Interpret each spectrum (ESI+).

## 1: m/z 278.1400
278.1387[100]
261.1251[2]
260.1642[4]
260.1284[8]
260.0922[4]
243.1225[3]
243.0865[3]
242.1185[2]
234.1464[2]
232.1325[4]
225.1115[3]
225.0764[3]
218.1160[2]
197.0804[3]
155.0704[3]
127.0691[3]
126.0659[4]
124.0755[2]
Neutral losses: H2O to 260.1284, 2 H2O to 242.1185. By mass alone: 155.0704 C8H11O3+, 124.0755 C7H10NO+. Retention 142 s.

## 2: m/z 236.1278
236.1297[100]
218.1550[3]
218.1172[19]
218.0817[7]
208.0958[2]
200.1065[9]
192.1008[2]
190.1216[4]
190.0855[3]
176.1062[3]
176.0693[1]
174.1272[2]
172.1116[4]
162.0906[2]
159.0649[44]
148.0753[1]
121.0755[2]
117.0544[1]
Neutral losses: H2O to 218.1172, 2 H2O to 200.1065. By mass alone: 172.1116 C12H14N+. Retention 143 s.

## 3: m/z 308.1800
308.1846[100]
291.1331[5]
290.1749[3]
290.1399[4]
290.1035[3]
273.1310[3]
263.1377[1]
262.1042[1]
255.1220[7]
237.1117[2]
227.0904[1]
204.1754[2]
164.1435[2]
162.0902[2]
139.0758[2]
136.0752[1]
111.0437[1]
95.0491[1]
By mass alone: 164.1435 C11H18N+, 136.0752 C8H10NO+, 95.0491 C6H7O+. Retention 144 s.

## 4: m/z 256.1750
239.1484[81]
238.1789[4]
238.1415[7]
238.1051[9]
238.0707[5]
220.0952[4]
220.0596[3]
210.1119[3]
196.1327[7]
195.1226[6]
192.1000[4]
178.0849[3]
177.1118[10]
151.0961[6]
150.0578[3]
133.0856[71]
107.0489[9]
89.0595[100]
Tentatively pentaethylene glycol, OCCOCCOCCOCCOCCO (C10H22O6, [M+NH4]+). Class: Organooxygen compounds. Estimated probability 0.50. Retention 146 s.
Fragment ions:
239.1484: C10H23O6+
195.1226: C8H19O5+
177.1118: C8H17O4+
151.0961: C6H15O4+
133.0856: C6H13O3+
107.0489: C7H7O+
89.0595: C4H9O2+
Structure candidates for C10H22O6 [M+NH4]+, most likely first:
pentaethylene glycol, OCCOCCOCCOCCOCCO: 0.50
other: 0.50

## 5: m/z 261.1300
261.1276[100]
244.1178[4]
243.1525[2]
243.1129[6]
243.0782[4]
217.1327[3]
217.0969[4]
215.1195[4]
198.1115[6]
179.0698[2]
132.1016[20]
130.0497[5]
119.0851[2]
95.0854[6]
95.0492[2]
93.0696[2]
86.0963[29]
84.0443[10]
By mass alone: 132.1016 C6H14NO2+, 119.0851 C9H11+, 95.0854 C7H11+, 95.0492 C6H7O+, 93.0696 C7H9+. Retention 146 s.

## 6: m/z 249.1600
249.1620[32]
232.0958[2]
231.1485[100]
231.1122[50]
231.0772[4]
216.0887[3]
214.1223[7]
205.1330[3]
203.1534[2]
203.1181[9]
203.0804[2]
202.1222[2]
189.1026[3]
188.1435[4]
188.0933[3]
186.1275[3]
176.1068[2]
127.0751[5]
Likely formula C14H20N2O2 ([M+H]+, ion C14H21N2O2+). Estimated probability 0.71. Retention 148 s.
Fragment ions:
249.1620: C14H21N2O2+ (precursor)
231.1485: C14H19N2O+
214.1223: C14H16NO+
203.1181: C12H15N2O+
127.0751: C7H11O2+

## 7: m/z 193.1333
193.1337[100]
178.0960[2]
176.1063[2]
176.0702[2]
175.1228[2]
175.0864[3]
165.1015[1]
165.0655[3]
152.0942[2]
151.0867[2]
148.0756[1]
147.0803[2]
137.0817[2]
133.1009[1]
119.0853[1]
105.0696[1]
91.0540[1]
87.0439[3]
Ion formula C11H17N2O+; adduct and structure open. Estimated probability 0.91. Retention 148 s.
Fragment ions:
193.1337: C11H17N2O+ (precursor)
176.1063: C11H14NO+
175.1228: C11H15N2+
165.1015: C9H13N2O+
152.0942: C8H12N2O+•
151.0867: C8H11N2O+
148.0756: C9H10NO+
147.0803: C10H11O+
133.1009: C10H13+
119.0853: C9H11+
105.0696: C8H9+
91.0540: C7H7+

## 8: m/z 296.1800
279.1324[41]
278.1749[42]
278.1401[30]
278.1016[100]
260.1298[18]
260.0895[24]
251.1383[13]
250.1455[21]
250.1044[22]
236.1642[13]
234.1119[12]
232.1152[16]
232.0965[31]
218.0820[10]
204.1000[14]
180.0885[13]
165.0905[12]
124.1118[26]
By mass alone: 124.1118 C8H14N+. Retention 149 s.

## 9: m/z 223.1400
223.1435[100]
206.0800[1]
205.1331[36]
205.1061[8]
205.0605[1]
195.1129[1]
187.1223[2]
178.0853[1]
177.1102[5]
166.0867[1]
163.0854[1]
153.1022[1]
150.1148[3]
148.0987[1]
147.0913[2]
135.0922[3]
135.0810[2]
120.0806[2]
Unassigned. Retention 150 s.

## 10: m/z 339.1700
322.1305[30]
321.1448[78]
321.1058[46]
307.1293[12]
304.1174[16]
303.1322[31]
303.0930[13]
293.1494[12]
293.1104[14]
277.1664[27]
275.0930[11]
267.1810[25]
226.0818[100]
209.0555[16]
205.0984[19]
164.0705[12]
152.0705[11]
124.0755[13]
By mass alone: 152.0705 C8H10NO2+, 124.0755 C7H10NO+. Retention 150 s.

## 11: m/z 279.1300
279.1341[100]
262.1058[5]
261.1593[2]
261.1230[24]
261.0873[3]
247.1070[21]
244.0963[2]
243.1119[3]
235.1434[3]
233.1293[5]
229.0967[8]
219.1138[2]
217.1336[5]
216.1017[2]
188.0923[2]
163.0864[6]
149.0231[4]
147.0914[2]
Not annotated. Retention 151 s.

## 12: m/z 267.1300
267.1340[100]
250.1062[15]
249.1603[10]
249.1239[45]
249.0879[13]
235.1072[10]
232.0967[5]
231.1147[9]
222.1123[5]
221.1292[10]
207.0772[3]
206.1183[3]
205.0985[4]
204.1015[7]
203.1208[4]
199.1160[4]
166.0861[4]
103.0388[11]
Reads as calcium adduct ion (CaC10H27O3S+). Estimated probability 0.51. Retention 152 s.

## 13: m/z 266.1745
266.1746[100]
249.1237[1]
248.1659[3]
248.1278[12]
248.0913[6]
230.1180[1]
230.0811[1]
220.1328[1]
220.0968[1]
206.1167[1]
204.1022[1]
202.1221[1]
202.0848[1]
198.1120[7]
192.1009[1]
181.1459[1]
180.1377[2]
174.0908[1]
Ion formula C15H24NO3+; adduct and structure open. A better scan would help confirm this. Retention 153 s.

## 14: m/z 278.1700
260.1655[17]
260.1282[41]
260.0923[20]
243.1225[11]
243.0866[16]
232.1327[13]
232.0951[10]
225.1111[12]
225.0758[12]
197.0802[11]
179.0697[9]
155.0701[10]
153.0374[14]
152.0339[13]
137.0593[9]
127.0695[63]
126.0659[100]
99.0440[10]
By mass alone: 99.0440 C5H7O2+. Retention 154 s.

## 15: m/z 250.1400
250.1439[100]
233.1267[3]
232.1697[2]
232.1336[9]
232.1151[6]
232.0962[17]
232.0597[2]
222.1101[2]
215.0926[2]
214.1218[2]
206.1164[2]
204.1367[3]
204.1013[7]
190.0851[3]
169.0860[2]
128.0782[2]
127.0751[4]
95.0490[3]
By mass alone: 169.0860 C9H13O3+, 127.0751 C7H11O2+, 95.0490 C6H7O+. Retention 154 s.

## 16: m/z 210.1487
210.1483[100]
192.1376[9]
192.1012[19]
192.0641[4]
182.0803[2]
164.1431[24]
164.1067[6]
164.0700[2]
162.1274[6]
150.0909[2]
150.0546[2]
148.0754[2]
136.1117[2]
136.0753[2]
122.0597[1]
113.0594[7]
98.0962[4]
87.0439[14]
Likely formula C12H19NO2 ([M+H]+, ion C12H20NO2+). Estimated probability 0.86. Retention 156 s.
Fragment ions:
210.1483: C12H20NO2+ (precursor)
192.1376: C12H18NO+
164.1431: C11H18N+
164.1067: C10H14NO+
162.1274: C11H16N+
150.0909: C9H12NO+
148.0754: C9H10NO+
136.1117: C9H14N+
136.0753: C8H10NO+
122.0597: C7H8NO+
113.0594: C6H9O2+
98.0962: C6H12N+
87.0439: C4H7O2+

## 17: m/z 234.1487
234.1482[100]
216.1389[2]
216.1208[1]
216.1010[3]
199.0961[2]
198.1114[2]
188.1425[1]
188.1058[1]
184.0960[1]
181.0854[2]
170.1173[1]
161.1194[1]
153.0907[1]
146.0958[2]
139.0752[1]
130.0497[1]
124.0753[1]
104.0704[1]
Ion formula probably C14H20NO2+. Estimated probability 0.88. Retention 156 s.
Fragment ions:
234.1482: C14H20NO2+ (precursor)
188.1425: C13H18N+
188.1058: C12H14NO+
170.1173: C9H16NO2+
161.1194: C11H15N+•
153.0907: C9H13O2+
146.0958: C10H12N+
139.0752: C8H11O2+
124.0753: C7H10NO+
104.0704: C4H10NO2+

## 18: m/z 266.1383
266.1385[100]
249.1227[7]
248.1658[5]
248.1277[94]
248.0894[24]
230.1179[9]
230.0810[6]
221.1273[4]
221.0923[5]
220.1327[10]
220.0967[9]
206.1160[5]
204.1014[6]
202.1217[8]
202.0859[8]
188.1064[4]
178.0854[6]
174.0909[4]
Reads as calcium adduct ion (CaC11H25NO2Na+). Estimated probability 0.70. Retention 157 s.

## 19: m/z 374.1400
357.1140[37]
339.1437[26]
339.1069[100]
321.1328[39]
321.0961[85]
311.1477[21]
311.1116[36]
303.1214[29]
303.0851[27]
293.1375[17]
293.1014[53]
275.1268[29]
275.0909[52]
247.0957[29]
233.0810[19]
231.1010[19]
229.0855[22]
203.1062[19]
Reads as calcium adduct ion (CaC16H29NO4Cl+). Estimated probability 0.71. Retention 159 s.

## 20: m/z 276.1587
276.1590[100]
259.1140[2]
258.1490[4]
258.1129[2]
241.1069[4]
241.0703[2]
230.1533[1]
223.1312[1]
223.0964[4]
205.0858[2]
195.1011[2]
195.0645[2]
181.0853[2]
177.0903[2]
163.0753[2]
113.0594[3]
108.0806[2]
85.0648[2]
Ion formula C16H22NO3+; adduct and structure open. Estimated probability 0.97. Retention 160 s.
Fragment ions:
276.1590: C16H22NO3+ (precursor)
258.1490: C16H20NO2+
230.1533: C15H20NO+
205.0858: C12H13O3+
195.1011: C11H15O3+
181.0853: C10H13O3+
177.0903: C11H13O2+
163.0753: C10H11O2+
113.0594: C6H9O2+
108.0806: C7H10N+
85.0648: C5H9O+

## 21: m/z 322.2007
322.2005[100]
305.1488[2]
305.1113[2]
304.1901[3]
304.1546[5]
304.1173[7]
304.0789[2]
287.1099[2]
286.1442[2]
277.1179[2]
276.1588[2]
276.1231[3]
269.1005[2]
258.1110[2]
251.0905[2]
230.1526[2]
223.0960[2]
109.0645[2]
Ion formula probably C18H28NO4+. Retention 160 s.

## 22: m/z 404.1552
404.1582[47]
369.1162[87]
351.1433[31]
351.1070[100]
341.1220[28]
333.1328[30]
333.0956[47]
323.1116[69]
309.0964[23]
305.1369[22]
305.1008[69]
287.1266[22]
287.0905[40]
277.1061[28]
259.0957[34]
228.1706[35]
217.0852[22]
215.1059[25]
Likely formula C17H22O10 ([M+NH4]+, ion C17H26NO10+). Estimated probability 0.90. Retention 161 s.
Fragment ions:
404.1582: C17H26NO10+ (precursor)
369.1162: C17H21O9+
351.1070: C17H19O8+
341.1220: C16H21O8+
333.0956: C17H17O7+
323.1116: C16H19O7+
309.0964: C15H17O7+
305.1008: C16H17O6+
287.0905: C16H15O5+
277.1061: C15H17O5+
259.0957: C15H15O4+
217.0852: C13H13O3+
215.1059: C14H15O2+

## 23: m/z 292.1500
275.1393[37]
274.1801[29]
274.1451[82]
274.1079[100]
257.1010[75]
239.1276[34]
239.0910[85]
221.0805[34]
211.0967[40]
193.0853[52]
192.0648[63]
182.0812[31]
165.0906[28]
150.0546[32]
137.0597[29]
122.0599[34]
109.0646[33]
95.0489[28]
By mass alone: 137.0597 C8H9O2+, 122.0599 C7H8NO+, 109.0646 C7H9O+, 95.0489 C6H7O+. Retention 161 s.

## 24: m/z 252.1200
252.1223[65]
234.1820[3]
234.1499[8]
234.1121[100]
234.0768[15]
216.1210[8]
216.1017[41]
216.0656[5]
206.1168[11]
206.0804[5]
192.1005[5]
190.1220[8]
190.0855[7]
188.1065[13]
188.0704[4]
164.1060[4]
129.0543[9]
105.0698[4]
Likely formula C13H17NO4 ([M+H]+, ion C13H18NO4+). Estimated probability 0.71. Retention 161 s.
Fragment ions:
252.1223: C13H18NO4+ (precursor)
234.1121: C13H16NO3+
216.1017: C13H14NO2+
206.1168: C12H16NO2+
206.0804: C11H12NO3+
190.1220: C12H16NO+
190.0855: C11H12NO2+
188.1065: C12H14NO+
129.0543: C6H9O3+

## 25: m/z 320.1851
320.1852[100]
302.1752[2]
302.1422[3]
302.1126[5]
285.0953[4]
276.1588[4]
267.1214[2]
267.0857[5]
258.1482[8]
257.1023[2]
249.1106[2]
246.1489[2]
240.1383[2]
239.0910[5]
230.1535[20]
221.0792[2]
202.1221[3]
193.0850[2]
Ion formula probably C18H26NO4+. Estimated probability 0.76. Retention 162 s.
Fragment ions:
320.1852: C18H26NO4+ (precursor)
302.1752: C18H24NO3+
276.1588: C16H22NO3+
258.1482: C16H20NO2+
246.1489: C15H20NO2+
240.1383: C16H18NO+
230.1535: C15H20NO+
202.1221: C13H16NO+
193.0850: C11H13O3+
